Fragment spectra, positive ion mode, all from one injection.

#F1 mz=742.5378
big peaks, over 20%	148.997 184.073 [C5H15NO4P+] 573.488 [C37H65O4+] 599.504 [C39H67O4+] 600.506 601.517 [C39H69O4+] 621.485 [C34H70O7P+]
mid-size peaks, 5 to 20%	135.116 [C10H15+] 183.042 [C5H12O5P+] 263.236 [C18H31O+] 306.281 308.292 337.274 [C21H37O3+] 467.255 574.489 575.495 597.492 598.492 602.521 619.465 622.495 [C37H69NO4P+]
small peaks, up to 5%	109.100
Assignment: Best ion formula, uncertain: C41H77NO8P+. Class: Glycerophospholipids. (p = 0.87). Eluted at 10.2 min.

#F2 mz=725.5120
big peaks, over 20%	599.503 [C39H67O4+] 600.507
mid-size peaks, 5 to 20%	95.085 [C7H11+] 109.101 [C8H13+] 123.117 [C9H15+] 148.997 183.041 [C5H12O5P+] 263.237 [C18H31O+] 337.274 [C21H37O3+] 596.472 597.486 598.490 601.511 722.481 723.488
small peaks, up to 5%	121.101 [C9H13+]
Assignment: [M+H]+ of C41H73O8P; a weak lead is CCCCCC=CCC=CCCCCCCCC(=O)OCC(COP(=O)(O)OCC)OC(=O)CCCCCCCC=CCC=CCCCCC or something close to it. Class: Glycerophospholipids. (p = 0.53). Eluted at 10.2 min.
Chance of each structure for C41H73O8P [M+H]+: CCCCCC=CCC=CCCCCCCCC(=O)OCC(COP(=O)(O)OCC)OC(=O)CCCCCCCC=CCC=CCCCCC 53% | CCC=CCC=CCC=CCCCCCCCCCC(=O)OC(COC(=O)CCCCCCCC=CCCCCCC)COP(=O)(O)OCC 7% | CCCCC=CCC=CCCCCCCCC(=O)OCC(COP(=O)(O)OCC)OC(=O)CCCCCCCC=CCC=CCCCCCC 3% | other 37%

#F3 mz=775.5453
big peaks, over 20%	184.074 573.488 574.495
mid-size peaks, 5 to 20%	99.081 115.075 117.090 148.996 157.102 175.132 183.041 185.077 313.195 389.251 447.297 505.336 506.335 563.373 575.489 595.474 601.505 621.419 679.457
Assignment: By mass alone: 115.075 C6H11O2+, 99.081 C6H11O+. Formula: undetermined. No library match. Eluted at 10.1 min.

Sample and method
Source given for the study: food metagenome
Instrument: maXis
Sample metadata: material: food; method: C18 reverse phase, positive ESI, maXis Impact HD; extract: ethanol-water
Project: GFOP - Food - Plate1-26;28
